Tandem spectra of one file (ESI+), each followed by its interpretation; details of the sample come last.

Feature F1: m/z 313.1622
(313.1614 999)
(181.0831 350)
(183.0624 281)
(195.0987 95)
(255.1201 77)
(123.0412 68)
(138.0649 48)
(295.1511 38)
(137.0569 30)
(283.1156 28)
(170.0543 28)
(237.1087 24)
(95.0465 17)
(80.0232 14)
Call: Losses from the precursor: H2O to 295.1511. Likely formula C14H26O6 ([M+Na]+, ion C14H26NaO6+). Estimated probability 0.87. Retention 4.4 min.

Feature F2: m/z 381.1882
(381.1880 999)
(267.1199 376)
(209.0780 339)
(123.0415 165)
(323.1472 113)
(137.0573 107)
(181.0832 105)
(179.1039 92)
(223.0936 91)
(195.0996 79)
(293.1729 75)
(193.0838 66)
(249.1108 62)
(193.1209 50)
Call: Main product ions: 267.1199 C12H20NaO5+, 209.0780 C9H14NaO4+. Likely formula C18H30O7 ([M+Na]+, ion C18H30NaO7+). Estimated probability 0.83. Retention 5.2 min.

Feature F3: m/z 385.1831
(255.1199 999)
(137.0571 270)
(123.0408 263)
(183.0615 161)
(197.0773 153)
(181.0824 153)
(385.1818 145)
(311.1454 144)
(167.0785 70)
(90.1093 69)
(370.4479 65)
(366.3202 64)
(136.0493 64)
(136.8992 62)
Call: Likely formula C17H30O8 ([M+Na]+, ion C17H30NaO8+). Estimated probability 0.79. Retention 5.5 min.

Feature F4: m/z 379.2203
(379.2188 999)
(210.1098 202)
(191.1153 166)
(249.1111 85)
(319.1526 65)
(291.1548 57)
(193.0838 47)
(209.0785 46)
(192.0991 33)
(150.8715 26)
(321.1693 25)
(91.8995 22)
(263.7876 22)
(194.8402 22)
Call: Likely formula C18H32N2O5 ([M+Na]+, ion C18H32N2NaO5+). Estimated probability 0.85. Retention 5.6 min.

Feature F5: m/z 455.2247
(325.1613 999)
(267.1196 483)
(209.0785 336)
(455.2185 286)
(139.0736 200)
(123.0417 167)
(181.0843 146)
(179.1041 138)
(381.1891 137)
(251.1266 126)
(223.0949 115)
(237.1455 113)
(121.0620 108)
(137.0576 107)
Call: Fragment formulas: 325.1613 C15H26NaO6+, 267.1196 C12H20NaO5+. Likely formula C21H36O9 ([M+Na]+, ion C21H36NaO9+). Estimated probability 0.90. Retention 6.4 min.

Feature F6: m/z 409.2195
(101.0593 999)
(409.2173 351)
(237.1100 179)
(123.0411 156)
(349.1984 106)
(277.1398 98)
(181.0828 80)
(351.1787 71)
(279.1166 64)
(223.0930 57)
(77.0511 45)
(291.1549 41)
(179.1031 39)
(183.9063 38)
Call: Losses from the precursor: C2H4O2 to 349.1984. Assigned ions: 237.1100 C11H18NaO4+, 101.0593 C5H9O2+. Likely formula C20H34O7 ([M+Na]+, ion C20H34NaO7+). Estimated probability 0.74. Retention 7.3 min.

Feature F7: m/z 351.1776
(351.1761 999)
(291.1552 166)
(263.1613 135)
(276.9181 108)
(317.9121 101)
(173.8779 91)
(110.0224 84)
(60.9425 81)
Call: Losses from the precursor: C2H4O2 to 291.1552. Ion formula probably C17H28NaO6+. Retention 8.1 min.

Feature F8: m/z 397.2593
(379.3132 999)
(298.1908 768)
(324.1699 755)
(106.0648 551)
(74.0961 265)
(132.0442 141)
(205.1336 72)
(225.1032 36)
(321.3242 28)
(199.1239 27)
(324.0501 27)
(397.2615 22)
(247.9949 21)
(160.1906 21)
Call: Composition C23H33N4O2+; not identified further. Class: Benzene and substituted derivatives. Estimated probability 0.96. Retention 8.4 min.

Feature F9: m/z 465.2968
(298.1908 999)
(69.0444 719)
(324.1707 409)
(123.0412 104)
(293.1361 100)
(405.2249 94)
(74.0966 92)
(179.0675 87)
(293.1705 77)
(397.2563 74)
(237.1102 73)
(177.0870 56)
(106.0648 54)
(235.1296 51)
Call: No annotation. Retention 8.4 min.

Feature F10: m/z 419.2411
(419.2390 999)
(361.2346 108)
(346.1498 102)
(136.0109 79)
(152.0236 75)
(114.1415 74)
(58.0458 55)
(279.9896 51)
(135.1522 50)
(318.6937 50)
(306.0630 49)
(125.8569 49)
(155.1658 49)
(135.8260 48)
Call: Composition C23H32N4NaO2+; not identified further. Another ion of the same compound would help confirm this. Retention 8.4 min.

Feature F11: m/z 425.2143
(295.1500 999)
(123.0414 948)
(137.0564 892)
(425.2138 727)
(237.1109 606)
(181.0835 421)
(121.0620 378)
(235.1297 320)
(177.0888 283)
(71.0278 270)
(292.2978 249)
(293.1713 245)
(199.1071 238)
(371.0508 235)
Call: Losses from the precursor: C5H8O4 to 293.1713. Likely formula C20H34O8 ([M+Na]+, ion C20H34NaO8+). This scan alone may not settle the call. Estimated probability 0.77. Retention 8.5 min.

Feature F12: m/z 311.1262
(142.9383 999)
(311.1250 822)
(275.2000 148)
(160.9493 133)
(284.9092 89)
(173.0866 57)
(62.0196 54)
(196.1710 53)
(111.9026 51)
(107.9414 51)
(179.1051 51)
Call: Ion formula probably C14H28ClOS2+. Estimated probability 0.66. Retention 9.0 min.

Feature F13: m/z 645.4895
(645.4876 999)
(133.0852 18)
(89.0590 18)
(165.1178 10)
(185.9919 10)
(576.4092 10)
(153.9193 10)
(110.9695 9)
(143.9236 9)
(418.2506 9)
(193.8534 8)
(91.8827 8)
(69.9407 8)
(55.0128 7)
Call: Ion formula probably C34H70NaO9+. Another ion of the same compound would help confirm this. Retention 11.7 min.

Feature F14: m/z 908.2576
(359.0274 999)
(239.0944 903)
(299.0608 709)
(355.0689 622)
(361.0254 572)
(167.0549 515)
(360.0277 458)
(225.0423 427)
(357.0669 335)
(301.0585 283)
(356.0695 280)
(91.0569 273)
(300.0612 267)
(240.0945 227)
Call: Likely siloxane background ion. Estimated probability 0.95. Retention 13.6 min.

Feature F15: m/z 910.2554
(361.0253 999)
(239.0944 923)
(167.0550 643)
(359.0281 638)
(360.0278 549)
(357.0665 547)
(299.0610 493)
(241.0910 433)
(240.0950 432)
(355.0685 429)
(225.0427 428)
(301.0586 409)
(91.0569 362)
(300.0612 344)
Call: No confident match or formula. Retention 13.6 min.

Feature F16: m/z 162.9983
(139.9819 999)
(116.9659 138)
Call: Likely inorganic or metal-containing ion. Estimated probability 0.80. Retention 15.0 min.

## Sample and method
Mass spectrometer: LTQ Orbitrap Elite
Run type: blank
Method: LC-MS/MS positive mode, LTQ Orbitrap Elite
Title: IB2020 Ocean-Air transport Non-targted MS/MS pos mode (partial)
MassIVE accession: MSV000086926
